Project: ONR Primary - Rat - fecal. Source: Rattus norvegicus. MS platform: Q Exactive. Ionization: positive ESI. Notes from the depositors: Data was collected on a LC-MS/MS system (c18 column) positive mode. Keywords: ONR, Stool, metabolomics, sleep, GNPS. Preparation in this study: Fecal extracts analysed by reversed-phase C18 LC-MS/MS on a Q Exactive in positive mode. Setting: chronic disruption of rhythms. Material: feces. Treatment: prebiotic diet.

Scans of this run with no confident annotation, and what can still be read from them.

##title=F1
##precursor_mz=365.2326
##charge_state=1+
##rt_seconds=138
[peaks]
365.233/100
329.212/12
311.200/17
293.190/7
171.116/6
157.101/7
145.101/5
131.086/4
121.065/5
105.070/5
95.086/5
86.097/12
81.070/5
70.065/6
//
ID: Mass differences fit 2 H2O to 329.212, 3 H2O to 311.200. Low-mass fragments fit 171.116 C13H15+, 157.101 C12H13+, 145.101 C11H13+, 131.086 C10H11+, 121.065 C8H9O+, 105.070 C8H9+, 95.086 C7H11+, 86.097 C5H12N+, 81.070 C6H9+, 70.065 C4H8N+.

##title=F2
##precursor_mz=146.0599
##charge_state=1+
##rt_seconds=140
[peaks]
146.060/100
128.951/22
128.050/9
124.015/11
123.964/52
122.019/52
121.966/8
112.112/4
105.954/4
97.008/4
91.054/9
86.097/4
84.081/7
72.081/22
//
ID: Ion formula probably C9H8NO+. Much of the strong signal is not assigned to this ion.

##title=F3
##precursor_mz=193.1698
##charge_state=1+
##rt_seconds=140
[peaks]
193.170/89 <C12H21N2+ (precursor)>
147.064/10
146.060/5
135.044/53
133.101/19 <C10H13+>
123.092/100 <C7H11N2+>
122.071/8
71.086/17 <C5H11+>
58.066/17 <C3H8N+>
//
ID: Ion formula probably C12H21N2+. Confidence 0.88.

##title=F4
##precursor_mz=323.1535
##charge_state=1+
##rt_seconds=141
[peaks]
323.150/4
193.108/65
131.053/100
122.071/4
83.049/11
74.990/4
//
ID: Tentative formulas, best first: C15H23N4O2S+, score 0.75. The first would be C15H22N4O2S as [M+H]+. If C15H23N4O2S+: main product ions: 193.108 C9H13N4O+, 131.053 C6H11OS+, 83.049 C5H7O+.

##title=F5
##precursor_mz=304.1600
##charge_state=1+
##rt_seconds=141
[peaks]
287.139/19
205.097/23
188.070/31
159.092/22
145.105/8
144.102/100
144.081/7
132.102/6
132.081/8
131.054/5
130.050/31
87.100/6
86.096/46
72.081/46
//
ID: Low-mass fragments fit 159.092 C10H11N2+, 130.050 C5H8NO3+, 86.096 C5H12N+, 72.081 C4H10N+.

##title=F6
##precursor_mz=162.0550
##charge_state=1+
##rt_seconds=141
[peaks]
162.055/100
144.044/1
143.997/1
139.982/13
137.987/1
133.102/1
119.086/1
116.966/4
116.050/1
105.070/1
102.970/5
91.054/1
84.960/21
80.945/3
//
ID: Reads as magnesium adduct ion (MgC3H12N3OS+). Confidence 0.56.

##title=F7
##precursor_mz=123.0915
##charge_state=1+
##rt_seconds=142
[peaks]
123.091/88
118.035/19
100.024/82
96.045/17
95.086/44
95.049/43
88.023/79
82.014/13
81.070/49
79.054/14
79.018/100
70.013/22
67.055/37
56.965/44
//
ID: Ion formula probably C7H11N2+. A better scan would help confirm this.

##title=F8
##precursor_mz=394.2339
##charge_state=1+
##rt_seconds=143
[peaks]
305.041/9
264.187/8
213.160/27 <C11H21N2O2+>
192.176/8 <C13H22N+>
191.985/7
185.165/90 <C10H21N2O+>
151.939/7
118.867/7
86.097/100 <C5H12N+>
72.081/50 <C4H10N+>
61.073/6
//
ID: Tentatively Leu-Val-Tyr, CC(C)CC(N)C(=O)NC(C(=O)NC(Cc1ccc(O)cc1)C(=O)O)C(C)C or a related isomer (C20H31N3O5, [M+H]+). Confidence 0.52.
Chance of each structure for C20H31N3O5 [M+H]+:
Leu-Val-Tyr, CC(C)CC(N)C(=O)NC(C(=O)NC(Cc1ccc(O)cc1)C(=O)O)C(C)C 0.41
Ile-Val-Tyr, CCC(C)C(N)C(=O)NC(C(=O)NC(Cc1ccc(O)cc1)C(=O)O)C(C)C 0.12
none of these 0.47

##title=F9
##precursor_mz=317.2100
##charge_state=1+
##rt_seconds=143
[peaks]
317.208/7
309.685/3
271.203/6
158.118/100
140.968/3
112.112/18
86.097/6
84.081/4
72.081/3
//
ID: Low-mass fragments fit 112.112 C7H14N+, 86.097 C5H12N+.

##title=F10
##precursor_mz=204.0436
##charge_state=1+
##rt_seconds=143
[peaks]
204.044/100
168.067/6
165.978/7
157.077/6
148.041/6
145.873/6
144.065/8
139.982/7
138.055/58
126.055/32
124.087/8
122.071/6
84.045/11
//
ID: Ion formula probably C6H10N3O3S+. A better scan would help confirm this.

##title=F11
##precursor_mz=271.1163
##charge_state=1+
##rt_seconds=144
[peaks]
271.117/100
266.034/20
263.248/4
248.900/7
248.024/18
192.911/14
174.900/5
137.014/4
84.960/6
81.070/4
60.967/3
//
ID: Ion formula probably C13H19O6+. A better scan would help confirm this.

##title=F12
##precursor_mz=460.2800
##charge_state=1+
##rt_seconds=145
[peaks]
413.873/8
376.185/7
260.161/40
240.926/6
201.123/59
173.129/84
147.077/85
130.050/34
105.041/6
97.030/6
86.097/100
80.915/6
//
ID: Tentative formulas, best first: C25H38N3O5+, score 0.59. The first would be C25H37N3O5 as [M+H]+. If C25H38N3O5+: assigned ions: 260.161 C11H22N3O4+, 201.123 C9H17N2O3+, 173.129 C8H17N2O2+, 147.077 C5H11N2O3+, 130.050 C5H8NO3+, 86.097 C5H12N+.

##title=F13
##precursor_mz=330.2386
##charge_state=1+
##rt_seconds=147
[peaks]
292.972/6
269.829/8
213.161/26 <C11H21N2O2+>
208.122/7
185.165/54 <C10H21N2O+>
151.186/6
136.076/10 <C8H10NO+>
86.097/100 <C5H12N+>
84.081/6 <C5H10N+>
72.081/47 <C4H10N+>
70.066/7 <C4H8N+>
55.079/6
//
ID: C16H32N3O4+; most likely C16H31N3O4 as [M+H]+. No structure assigned. Confidence 0.98.
Chance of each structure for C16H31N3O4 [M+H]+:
Leu-Val-Val, CC(C)CC(N)C(=O)NC(C(=O)NC(C(=O)O)C(C)C)C(C)C 0.11
Ile-Val-Val, CCC(C)C(N)C(=O)NC(C(=O)NC(C(=O)O)C(C)C)C(C)C 0.05
Val-Ile-Val, CCC(C)C(NC(=O)C(N)C(C)C)C(=O)NC(C(=O)O)C(C)C 0.05
Val-Leu-Val, CC(C)CC(NC(=O)C(N)C(C)C)C(=O)NC(C(=O)O)C(C)C 0.03
none of these 0.76

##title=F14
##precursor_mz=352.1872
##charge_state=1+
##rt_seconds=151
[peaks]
253.118/11 <C12H17N2O4+>
239.137/10
187.107/28 <C8H15N2O3+>
170.081/25 <C8H12NO3+>
166.086/28 <C9H12NO2+>
159.113/100 <C7H15N2O2+>
149.912/8
136.076/31 <C8H10NO+>
120.081/29 <C8H10N+>
91.910/8
86.096/14 <C5H12N+>
84.081/8 <C5H10N+>
72.081/57 <C4H10N+>
70.065/8 <C4H8N+>
//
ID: Tentatively Val-Ser-Phe, CC(C)C(N)C(=O)NC(CO)C(=O)NC(Cc1ccccc1)C(=O)O or a related isomer (C17H25N3O5, [M+H]+). Confidence 0.67.
Chance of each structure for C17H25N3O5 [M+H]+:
Val-Ser-Phe, CC(C)C(N)C(=O)NC(CO)C(=O)NC(Cc1ccccc1)C(=O)O 0.67
Ser-Val-Phe, CC(C)C(NC(=O)C(N)CO)C(=O)NC(Cc1ccccc1)C(=O)O 0.04
none of these 0.29

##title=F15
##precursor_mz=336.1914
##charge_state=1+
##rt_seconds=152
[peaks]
290.970/4
237.123/7 <C12H17N2O3+>
171.113/42 <C8H15N2O2+>
166.086/40 <C9H12NO2+>
143.118/91 <C7H15N2O+>
120.081/27 <C8H10N+>
86.097/5 <C5H12N+>
72.081/100 <C4H10N+>
55.055/4 <C4H7+>
//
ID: Tentatively Ala-Val-Phe, CC(N)C(=O)NC(C(=O)NC(Cc1ccccc1)C(=O)O)C(C)C or a related isomer (C17H25N3O4, [M+H]+). Confidence 0.53.
Chance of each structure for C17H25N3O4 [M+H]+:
Ala-Val-Phe, CC(N)C(=O)NC(C(=O)NC(Cc1ccccc1)C(=O)O)C(C)C 0.25
Val-Ala-Phe, CC(NC(=O)C(N)C(C)C)C(=O)NC(Cc1ccccc1)C(=O)O 0.07
none of these 0.68

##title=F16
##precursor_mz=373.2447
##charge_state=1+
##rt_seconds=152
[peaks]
355.235/21 <C17H31N4O4+>
242.150/7 <C11H20N3O3+>
224.140/24 <C11H18N3O2+>
214.155/34 <C10H20N3O2+>
197.146/8
197.129/59 <C10H17N2O2+>
196.145/66 <C10H18N3O+>
169.134/13 <C9H17N2O+>
132.102/74 <C6H14NO2+>
129.066/34 <C5H9N2O2+>
101.071/8 <C4H9N2O+>
86.097/100 <C5H12N+>
84.045/19 <C4H6NO+>
83.061/16 <C4H7N2+>
//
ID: Tentatively Gln-Leu-Ile, CCC(C)C(NC(=O)C(CC(C)C)NC(=O)C(N)CCC(N)=O)C(=O)O or a related isomer (C17H32N4O5, [M+H]+). Confidence 0.52.
Chance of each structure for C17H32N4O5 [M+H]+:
Gln-Ile-Leu, CCC(C)C(NC(=O)C(N)CCC(N)=O)C(=O)NC(CC(C)C)C(=O)O 0.08
Gln-Leu-Ile, CCC(C)C(NC(=O)C(CC(C)C)NC(=O)C(N)CCC(N)=O)C(=O)O 0.05
Gln-Leu-Leu, CC(C)CC(NC(=O)C(CC(C)C)NC(=O)C(N)CCC(N)=O)C(=O)O 0.05
none of these 0.82

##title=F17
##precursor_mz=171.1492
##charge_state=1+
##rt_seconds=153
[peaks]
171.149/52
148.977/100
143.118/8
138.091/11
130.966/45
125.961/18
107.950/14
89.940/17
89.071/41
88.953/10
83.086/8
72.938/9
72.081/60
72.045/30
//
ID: Ion formula probably C9H19N2O+. Much of the strong signal is not assigned to this ion.

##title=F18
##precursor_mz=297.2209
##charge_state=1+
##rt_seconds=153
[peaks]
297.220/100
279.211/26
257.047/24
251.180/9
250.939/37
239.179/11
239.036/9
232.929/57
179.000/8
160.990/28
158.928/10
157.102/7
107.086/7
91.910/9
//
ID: Ion formula probably C21H29O+. A better scan would help confirm this. Much of the strong signal is not assigned to this ion.

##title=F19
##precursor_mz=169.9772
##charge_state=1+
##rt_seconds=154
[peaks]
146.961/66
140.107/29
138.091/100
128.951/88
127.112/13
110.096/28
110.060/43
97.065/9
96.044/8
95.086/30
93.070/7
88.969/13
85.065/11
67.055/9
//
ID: Reads as iron adduct ion (FeC4H6N2O2+). Confidence 0.91.

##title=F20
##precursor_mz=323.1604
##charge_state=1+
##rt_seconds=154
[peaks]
259.086/12
232.243/5
197.775/7
168.818/6
162.092/26 <C10H12NO+>
134.081/100 <C5H12NO3+>
124.075/6 <C7H10NO+>
120.081/64 <C8H10N+>
117.055/8 <C5H9O3+>
71.050/12 <C4H7O+>
70.066/7 <C4H8N+>
55.020/4
52.059/5
//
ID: Ion formula probably C16H23N2O5+. Confidence 0.66.

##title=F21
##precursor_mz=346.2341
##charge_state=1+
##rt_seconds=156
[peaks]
215.140/17 <C10H19N2O3+>
187.144/100 <C9H19N2O2+>
142.123/10 <C8H16NO+>
101.071/11 <C4H9N2O+>
86.097/24 <C5H12N+>
74.060/5 <C3H8NO+>
//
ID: Tentatively Thr-Ile-Leu, CCC(C)C(NC(=O)C(N)C(C)O)C(=O)NC(CC(C)C)C(=O)O or a related isomer (C16H31N3O5, [M+H]+). Confidence 0.51.
Chance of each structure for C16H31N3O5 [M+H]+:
Thr-Ile-Leu, CCC(C)C(NC(=O)C(N)C(C)O)C(=O)NC(CC(C)C)C(=O)O 0.09
Thr-Ile-Ile, CCC(C)C(NC(=O)C(NC(=O)C(N)C(C)O)C(C)CC)C(=O)O 0.05
Thr-Leu-Leu, CC(C)CC(NC(=O)C(CC(C)C)NC(=O)C(N)C(C)O)C(=O)O 0.05
Thr-Leu-Ile, CCC(C)C(NC(=O)C(CC(C)C)NC(=O)C(N)C(C)O)C(=O)O 0.04
none of these 0.77

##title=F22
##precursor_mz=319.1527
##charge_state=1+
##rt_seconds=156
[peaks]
283.133/5 <C18H19O3+>
255.102/4 <C16H15O3+>
191.107/12 <C12H15O2+>
173.096/31 <C12H13O+>
170.060/4
150.063/4
149.060/100 <C9H9O2+>
147.081/15 <C10H11O+>
145.066/4
137.061/3
123.044/5 <C7H7O2+>
//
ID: Ion formula probably C18H23O5+. Confidence 0.70.

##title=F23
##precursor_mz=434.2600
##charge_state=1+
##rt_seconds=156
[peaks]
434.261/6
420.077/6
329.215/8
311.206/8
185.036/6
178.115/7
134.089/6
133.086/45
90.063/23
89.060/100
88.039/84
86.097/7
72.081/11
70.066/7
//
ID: Low-mass fragments fit 89.060 C4H9O2+, 88.039 C3H6NO2+, 86.097 C5H12N+, 72.081 C4H10N+, 70.066 C4H8N+.

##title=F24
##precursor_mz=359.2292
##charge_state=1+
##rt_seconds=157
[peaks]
325.177/5
228.134/15 <C10H18N3O3+>
201.143/6
200.139/100 <C9H18N3O2+>
183.113/28 <C9H15N2O2+>
155.118/28 <C8H15N2O+>
141.102/13 <C7H13N2O+>
132.102/10 <C6H14NO2+>
87.055/3
86.097/86 <C5H12N+>
70.065/5 <C4H8N+>
69.070/4
//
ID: Tentatively Asn-Leu-Ile, CCC(C)C(NC(=O)C(CC(C)C)NC(=O)C(N)CC(N)=O)C(=O)O or a related isomer (C16H30N4O5, [M+H]+). Confidence 0.52.

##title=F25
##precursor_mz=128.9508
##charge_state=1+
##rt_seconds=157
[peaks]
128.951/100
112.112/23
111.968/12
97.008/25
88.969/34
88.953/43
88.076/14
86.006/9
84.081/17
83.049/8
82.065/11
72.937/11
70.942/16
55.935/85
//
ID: Reads as inorganic or metal-containing ion. Confidence 0.80.

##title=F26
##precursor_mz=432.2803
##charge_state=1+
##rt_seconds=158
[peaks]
415.254/9 <C18H39O10+>
391.245/7
177.112/17 <C8H17O4+ from *CCOCCOCCOCCO>
133.086/64 <C6H13O3+ from *CCOCCOCCO>
90.063/3
89.060/100 <C4H9O2+ from *CCOCCO>
87.044/6 <C4H7O2+>
//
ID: [M+NH4]+ of C18H38O10, probably Nonaethylene glycol, OCCOCCOCCOCCOCCOCCOCCOCCOCCO. Confidence 0.88.
Chance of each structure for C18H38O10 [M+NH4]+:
Nonaethylene glycol, OCCOCCOCCOCCOCCOCCOCCOCCOCCO 0.88
none of these 0.12

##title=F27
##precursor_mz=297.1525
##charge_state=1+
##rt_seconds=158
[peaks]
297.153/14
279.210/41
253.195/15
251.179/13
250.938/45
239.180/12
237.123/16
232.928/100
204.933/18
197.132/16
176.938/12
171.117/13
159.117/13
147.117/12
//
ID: Low-mass fragments fit 159.117 C12H15+, 147.117 C11H15+.

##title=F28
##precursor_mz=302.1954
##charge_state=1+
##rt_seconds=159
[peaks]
302.196/100 <C15H28NO5+ (precursor)>
266.175/32 <C15H24NO3+>
234.233/5
215.231/6
184.133/10 <C10H18NO2+>
171.113/7
166.124/6
143.118/49
140.071/37 <C7H10NO2+>
112.076/37 <C6H10NO+>
101.060/9 <C5H9O2+>
100.076/8 <C5H10NO+>
86.097/32 <C5H12N+>
84.081/7 <C5H10N+>
//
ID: Ion formula probably C15H28NO5+. A better scan would help confirm this. Confidence 0.73.

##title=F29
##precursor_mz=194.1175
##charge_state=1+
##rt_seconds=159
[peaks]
194.118/100 <C11H16NO2+ (precursor)>
135.044/58 <C8H7O2+>
133.101/3 <C10H13+>
130.989/3
123.092/6
112.978/4
111.969/6
107.049/2
71.952/8
58.066/18 <C3H8N+>
//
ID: C11H16NO2+; most likely C11H16NO2 as [M]+. No structure assigned. Confidence 0.79.
Chance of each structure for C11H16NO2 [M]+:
(4-carboxyphenyl)methyl-trimethylazanium, C[N+](C)(C)Cc1ccc(C(=O)O)cc1 0.48
(3-carboxyphenyl)methyl-trimethylazanium, C[N+](C)(C)Cc1cccc(C(=O)O)c1 0.03
none of these 0.49
